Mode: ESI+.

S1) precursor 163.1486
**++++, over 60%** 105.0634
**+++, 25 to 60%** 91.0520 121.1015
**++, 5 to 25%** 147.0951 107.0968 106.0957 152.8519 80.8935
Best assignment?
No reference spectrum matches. Formula: undetermined. Precursor loses C3H6 to 121.1015. By mass alone: 121.1015 C9H13+. It comes off at 14.4 min.

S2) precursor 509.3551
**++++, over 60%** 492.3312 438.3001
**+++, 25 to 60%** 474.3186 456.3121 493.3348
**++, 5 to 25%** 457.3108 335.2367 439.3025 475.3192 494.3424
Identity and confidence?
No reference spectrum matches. Ranked ion formulas (unconfirmed): C26H50N2NaO6+, score 0.11. It comes off at 14.5 min.

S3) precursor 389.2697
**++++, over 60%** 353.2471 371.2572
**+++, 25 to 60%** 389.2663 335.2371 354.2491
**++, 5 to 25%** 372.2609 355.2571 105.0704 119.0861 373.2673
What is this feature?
Ion C24H37O4+, likely [M+H]+ of C24H36O4; structure open. Class: Steroids and steroid derivatives. Confidence 0.79. It comes off at 13.8 min.
Peaks:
- 389.2663 C24H37O4+ precursor
- 371.2572 C24H35O3+ loss of H2O
- 353.2471 C24H33O2+ loss of 2 H2O
- 335.2371 C24H31O+ loss of 3 H2O
- 119.0861 C9H11+
- 105.0704 C8H9+

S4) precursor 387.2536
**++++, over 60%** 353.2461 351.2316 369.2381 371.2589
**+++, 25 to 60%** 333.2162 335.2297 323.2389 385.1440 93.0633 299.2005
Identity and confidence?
Ion C24H35O4+, likely [M+H]+ of C24H34O4; structure open. It comes off at 14.0 min.

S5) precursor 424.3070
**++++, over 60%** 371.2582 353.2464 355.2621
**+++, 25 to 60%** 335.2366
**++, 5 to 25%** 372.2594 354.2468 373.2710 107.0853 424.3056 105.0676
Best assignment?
Likely 3-Dehydrocholic acid, CC(CCC(=O)O)C1CCC2C3C(O)CC4CC(=O)CCC4(C)C3CC(O)C12C or a close isomer (C24H38O5, [M+NH4]+). Class: Steroids and steroid derivatives. Confidence 0.82. It comes off at 13.6 min.
Peaks:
- 424.3056 C24H42NO5+ precursor
- 371.2582 C24H35O3+ loss of 2 H2O + NH3
- 353.2464 C24H33O2+ loss of H9NO3
- 335.2366 C24H31O+ loss of H11NO4
- 107.0853 C8H11+
- 105.0676 C8H9+
Ranked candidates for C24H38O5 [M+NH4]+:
- 3-Dehydrocholic acid, CC(CCC(=O)O)C1CCC2C3C(O)CC4CC(=O)CCC4(C)C3CC(O)C12C (0.37)
- something else (0.63)

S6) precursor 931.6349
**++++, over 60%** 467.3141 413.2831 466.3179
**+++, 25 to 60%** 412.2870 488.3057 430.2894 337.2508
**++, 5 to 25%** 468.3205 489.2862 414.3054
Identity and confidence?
Ion formula probably C52H87N2O12+. Confidence 0.84. It comes off at 14.4 min.
Peaks:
- 488.3057 C21H46NO11+
- 468.3205 C33H42NO+
- 337.2508 C24H33O+

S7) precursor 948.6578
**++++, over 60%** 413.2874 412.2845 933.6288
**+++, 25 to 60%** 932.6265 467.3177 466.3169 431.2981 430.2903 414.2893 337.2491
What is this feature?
Tentatively glycocholic acid, CC(CCC(=O)NCC(=O)O)C1CCC2C3C(O)CC4CC(O)CCC4(C)C3CC(O)C12C (C26H43NO6, [2M+NH4]+). Class: Steroids and steroid derivatives. This ion alone may not settle the call. Confidence 0.53. It comes off at 14.3 min.
Peaks:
- 431.2981 C23H43O7+

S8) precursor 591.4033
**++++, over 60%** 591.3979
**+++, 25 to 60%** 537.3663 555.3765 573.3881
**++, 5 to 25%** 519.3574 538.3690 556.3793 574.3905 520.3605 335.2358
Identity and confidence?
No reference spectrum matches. Ranked ion formulas (unconfirmed): C33H55N2O7+, score 0.09. Precursor loses H2O to 573.3881, 2 H2O to 555.3765, 3 H2O to 537.3663. It comes off at 14.4 min.

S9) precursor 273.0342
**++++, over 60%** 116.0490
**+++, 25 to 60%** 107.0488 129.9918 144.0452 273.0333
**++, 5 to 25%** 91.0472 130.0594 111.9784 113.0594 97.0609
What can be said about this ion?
Tentatively Indolokine A5, O=C(O)c1csc(C(=O)c2c[nH]c3ccccc23)n1 (C13H8N2O3S, [M+H]+). It comes off at 13.9 min.

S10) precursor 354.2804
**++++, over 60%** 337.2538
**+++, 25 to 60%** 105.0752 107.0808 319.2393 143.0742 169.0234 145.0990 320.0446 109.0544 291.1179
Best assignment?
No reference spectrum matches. Formula: undetermined. Precursor loses H2O + NH3 to 319.2393. It comes off at 14.5 min.

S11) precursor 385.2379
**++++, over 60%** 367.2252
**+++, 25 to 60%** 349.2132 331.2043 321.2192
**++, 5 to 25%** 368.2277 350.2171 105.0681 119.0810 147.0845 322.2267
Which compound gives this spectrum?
Ion C24H33O4+, likely [M+H]+ of C24H32O4; structure open. Confidence 0.83. It comes off at 13.7 min.
Peaks:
- 367.2252 C24H31O3+ loss of H2O
- 349.2132 C24H29O2+ loss of 2 H2O
- 331.2043 C24H27O+ loss of 3 H2O
- 321.2192 C23H29O+ loss of CH2O2 + H2O
- 105.0681 C8H9+

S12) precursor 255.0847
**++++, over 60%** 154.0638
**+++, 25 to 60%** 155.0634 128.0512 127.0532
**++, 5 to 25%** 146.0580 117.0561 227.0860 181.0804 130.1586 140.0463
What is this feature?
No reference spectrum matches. Formula: undetermined. Precursor loses CO to 227.0860, C2H2O3 to 181.0804. It comes off at 14.2 min.

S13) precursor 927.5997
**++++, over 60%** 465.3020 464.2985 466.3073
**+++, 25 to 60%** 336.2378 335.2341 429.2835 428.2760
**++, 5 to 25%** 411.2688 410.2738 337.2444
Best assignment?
Ion C52H83N2O12+, likely [2M+H]+ of C26H41NO6; structure open. Class: Steroids and steroid derivatives. This ion alone may not settle the call. Confidence 0.79. It comes off at 14.2 min.
Peaks:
- 466.3073 C33H40NO+
- 464.2985 C26H42NO6+
- 428.2760 C26H38NO4+
- 410.2738 C19H40NO8+
- 336.2378 C16H34NO6+

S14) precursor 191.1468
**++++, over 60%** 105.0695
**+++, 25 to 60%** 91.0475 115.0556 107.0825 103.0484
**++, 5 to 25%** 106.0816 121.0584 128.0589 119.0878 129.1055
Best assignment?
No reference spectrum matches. Formula: undetermined. By mass alone: 103.0484 C3H7N2O2+. It comes off at 14.1 min.

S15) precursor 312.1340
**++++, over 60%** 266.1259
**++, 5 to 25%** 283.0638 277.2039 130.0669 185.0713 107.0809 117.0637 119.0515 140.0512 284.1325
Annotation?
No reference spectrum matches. Formula: undetermined. Precursor loses CH2O2 to 266.1259. By mass alone: 117.0637 C4H9N2O2+. It comes off at 14.0 min.

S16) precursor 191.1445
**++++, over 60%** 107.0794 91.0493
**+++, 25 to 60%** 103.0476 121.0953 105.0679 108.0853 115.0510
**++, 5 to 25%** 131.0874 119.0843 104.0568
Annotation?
Ion formula probably C13H19O+. The call may need more than this one scan. Much of the strong signal is not assigned to this ion. It comes off at 14.3 min.

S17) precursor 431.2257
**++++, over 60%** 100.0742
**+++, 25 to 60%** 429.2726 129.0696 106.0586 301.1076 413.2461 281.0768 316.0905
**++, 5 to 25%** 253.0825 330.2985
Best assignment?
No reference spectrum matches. Formula: undetermined. By mass alone: 129.0696 C10H9+. It comes off at 14.0 min.

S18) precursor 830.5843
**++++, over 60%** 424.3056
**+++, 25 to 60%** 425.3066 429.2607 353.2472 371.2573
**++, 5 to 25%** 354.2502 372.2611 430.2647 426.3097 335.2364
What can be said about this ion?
Likely 3-Dehydrocholic acid, CC(CCC(=O)O)C1CCC2C3C(O)CC4CC(=O)CCC4(C)C3CC(O)C12C or a close isomer (C24H38O5, [2M+NH4]+). Class: Steroids and steroid derivatives. This ion alone may not settle the call. Confidence 0.80. It comes off at 13.7 min.
Peaks:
- 429.2607 C26H37O5+
- 424.3056 C24H42NO5+
- 371.2573 C24H35O3+
- 353.2472 C24H33O2+
- 335.2364 C24H31O+

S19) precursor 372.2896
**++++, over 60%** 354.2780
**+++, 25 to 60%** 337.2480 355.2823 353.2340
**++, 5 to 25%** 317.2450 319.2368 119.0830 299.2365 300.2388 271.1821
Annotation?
Ion formula probably C24H38NO2+. Confidence 0.71. It comes off at 14.5 min.
Peaks:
- 354.2780 C24H36NO+ loss of H2O
- 337.2480 C24H33O+ loss of H2O + NH3
- 319.2368 C24H31+ loss of 2 H2O + NH3
- 317.2450 C21H33O2+ loss of C3H5N
- 299.2365 C21H31O+ loss of C3H7NO

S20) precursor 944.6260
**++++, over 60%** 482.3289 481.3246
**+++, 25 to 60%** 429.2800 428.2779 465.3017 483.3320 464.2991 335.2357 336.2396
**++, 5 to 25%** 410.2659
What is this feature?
Ion C52H86N3O12+, likely [2M+NH4]+ of C26H41NO6; structure open. Class: Steroids and steroid derivatives. This ion alone may not settle the call. Confidence 0.86. It comes off at 14.2 min.
Peaks:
- 335.2357 C24H31O+

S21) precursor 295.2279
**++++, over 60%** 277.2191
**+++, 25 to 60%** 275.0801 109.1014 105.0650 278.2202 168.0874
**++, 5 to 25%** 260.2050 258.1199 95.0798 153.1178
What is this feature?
Ion formula probably C18H31O3+. Much of the strong signal is not assigned to this ion. It comes off at 14.1 min.

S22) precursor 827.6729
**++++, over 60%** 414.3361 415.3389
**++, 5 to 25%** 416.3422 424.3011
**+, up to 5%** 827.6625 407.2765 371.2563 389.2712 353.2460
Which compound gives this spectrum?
Ion formula probably C54H87N2O4+. This ion alone may not settle the call. Confidence 0.68. It comes off at 13.9 min.
Peaks:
- 827.6625 C54H87N2O4+ precursor
- 424.3011 C31H38N+
- 414.3361 C27H44NO2+

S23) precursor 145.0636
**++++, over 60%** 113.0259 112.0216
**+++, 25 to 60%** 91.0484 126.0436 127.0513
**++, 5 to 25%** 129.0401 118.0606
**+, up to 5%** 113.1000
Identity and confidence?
Ion formula probably C10H9O+. This ion alone may not settle the call. Much of the strong signal is not assigned to this ion. It comes off at 13.9 min.

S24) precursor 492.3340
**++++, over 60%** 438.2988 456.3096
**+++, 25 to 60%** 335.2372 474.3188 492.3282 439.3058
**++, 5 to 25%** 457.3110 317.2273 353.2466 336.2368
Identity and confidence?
Ion formula probably C28H46NO6+. Class: Steroids and steroid derivatives. Confidence 0.51. It comes off at 14.5 min.
Peaks:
- 492.3282 C28H46NO6+ precursor
- 474.3188 C28H44NO5+ loss of H2O
- 456.3096 C28H42NO4+ loss of 2 H2O
- 438.2988 C28H40NO3+ loss of 3 H2O
- 336.2368 C16H34NO6+
- 317.2273 C17H33O5+

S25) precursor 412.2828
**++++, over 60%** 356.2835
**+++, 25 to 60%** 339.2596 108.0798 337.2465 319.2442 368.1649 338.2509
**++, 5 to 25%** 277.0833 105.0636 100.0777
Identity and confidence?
Ion formula probably C24H39NNaO3+. This ion alone may not settle the call. Much of the strong signal is not assigned to this ion. It comes off at 14.4 min.

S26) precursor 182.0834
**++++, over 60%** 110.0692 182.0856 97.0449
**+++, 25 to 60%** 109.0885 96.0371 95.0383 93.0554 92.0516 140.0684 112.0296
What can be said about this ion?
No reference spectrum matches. Formula: undetermined. It comes off at 13.8 min.

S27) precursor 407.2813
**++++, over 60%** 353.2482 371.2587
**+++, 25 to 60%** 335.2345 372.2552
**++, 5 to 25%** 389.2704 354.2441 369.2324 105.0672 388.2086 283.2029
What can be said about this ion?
Ion C24H39O5+, likely [M+H]+ of C24H38O5; structure open. Class: Steroids and steroid derivatives. Confidence 0.76. It comes off at 13.8 min.
Peaks:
- 389.2704 C24H37O4+ loss of H2O
- 371.2587 C24H35O3+ loss of 2 H2O
- 353.2482 C24H33O2+ loss of 3 H2O
- 335.2345 C24H31O+ loss of H8O4

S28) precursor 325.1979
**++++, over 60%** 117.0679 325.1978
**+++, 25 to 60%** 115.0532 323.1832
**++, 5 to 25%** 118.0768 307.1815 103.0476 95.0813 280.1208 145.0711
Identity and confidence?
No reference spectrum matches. Formula: undetermined. It comes off at 14.0 min.

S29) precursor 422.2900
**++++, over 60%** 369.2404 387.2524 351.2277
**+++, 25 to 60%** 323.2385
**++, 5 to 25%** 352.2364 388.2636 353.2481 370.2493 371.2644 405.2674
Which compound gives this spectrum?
Tentatively 3a-7,12-diketo-cholanic-acid, CC(CCC(=O)O)C1CCC2C3C(=O)CC4CC(O)CCC4(C)C3CC(=O)C12C or a related isomer (C24H36O5, [M+NH4]+). Class: Steroids and steroid derivatives. Confidence 0.61. It comes off at 14.0 min.
Peaks:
- 387.2524 C24H35O4+ loss of H2O + NH3
- 369.2404 C24H33O3+ loss of 2 H2O + NH3
- 351.2277 C24H31O2+ loss of H9NO3
- 323.2385 C23H31O+ loss of CH9NO4
Ranked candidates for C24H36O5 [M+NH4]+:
- 3a-7,12-diketo-cholanic-acid, CC(CCC(=O)O)C1CCC2C3C(=O)CC4CC(O)CCC4(C)C3CC(=O)C12C (0.32)
- 3alpha-Hydroxy-1,7-dioxo-5beta-cholan-24-oic Acid, CC(CCC(=O)O)C1CCC2C3C(=O)CC4CC(O)CC(=O)C4(C)C3CCC12C (0.05)
- CC(CCC(=O)O)C1CCC2C3CC(=O)C4CC(=O)CCC4(C)C3CC(O)C12C (0.03)
- something else (0.60)

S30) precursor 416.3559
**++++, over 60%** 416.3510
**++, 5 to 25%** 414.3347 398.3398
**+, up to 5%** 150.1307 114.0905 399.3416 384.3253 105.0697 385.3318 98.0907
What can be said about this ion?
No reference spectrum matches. Ranked ion formulas (unconfirmed): C27H46NO2+, score 0.42. Precursor loses H2O to 398.3398, CH4O to 384.3253. By mass alone: 105.0697 C8H9+. It comes off at 14.1 min.

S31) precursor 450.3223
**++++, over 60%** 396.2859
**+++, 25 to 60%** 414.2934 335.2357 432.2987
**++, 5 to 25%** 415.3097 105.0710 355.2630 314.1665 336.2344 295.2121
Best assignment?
Ion formula probably C26H44NO5+. Class: Steroids and steroid derivatives. Confidence 0.87. It comes off at 13.8 min.
Peaks:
- 396.2859 C26H38NO2+ loss of 3 H2O
- 355.2630 C24H35O2+ loss of C2H9NO3
- 335.2357 C24H31O+
- 105.0710 C8H9+
Ranked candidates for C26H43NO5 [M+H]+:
- glycodeoxycholic acid, CC(CCC(=O)NCC(=O)O)C1CCC2C3CCC4CC(O)CCC4(C)C3CC(O)C12C (0.25)
- something else (0.75)

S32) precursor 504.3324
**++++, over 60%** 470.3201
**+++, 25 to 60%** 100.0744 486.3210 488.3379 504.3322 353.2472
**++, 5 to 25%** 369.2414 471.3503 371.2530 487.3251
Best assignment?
Ion formula probably C29H46NO6+. A better scan would help confirm this. It comes off at 13.9 min.

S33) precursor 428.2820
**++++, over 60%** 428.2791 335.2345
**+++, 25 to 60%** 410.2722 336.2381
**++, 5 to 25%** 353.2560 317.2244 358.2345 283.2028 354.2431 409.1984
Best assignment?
Ion formula probably C26H38NO4+. Confidence 0.58. It comes off at 14.2 min.
Peaks:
- 428.2791 C26H38NO4+ precursor
- 358.2345 C22H32NO3+ loss of C4H6O
- 354.2431 C23H32NO2+ loss of C3H6O2
- 335.2345 C24H31O+ loss of C2H7NO3
- 317.2244 C24H29+
- 283.2028 C20H27O+

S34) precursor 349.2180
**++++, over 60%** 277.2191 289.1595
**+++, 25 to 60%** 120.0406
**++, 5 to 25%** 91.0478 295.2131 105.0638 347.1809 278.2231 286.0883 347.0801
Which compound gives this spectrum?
Ion formula probably C24H29O2+. May be an in-source fragment. Much of the strong signal is not assigned to this ion. It comes off at 13.7 min.

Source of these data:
Sample origin: Streptomyces
Mass spectrometer: micrOTOF-Q II
Preparation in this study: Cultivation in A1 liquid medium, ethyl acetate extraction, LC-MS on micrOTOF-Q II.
Sample: strain: BRB-033; extract: ethyl acetate; method: micrOTOF-Q II; medium: A1 liquid medium; material: bacterial culture extract
Project: Marine Bacteria from Sao / Brazil
MassIVE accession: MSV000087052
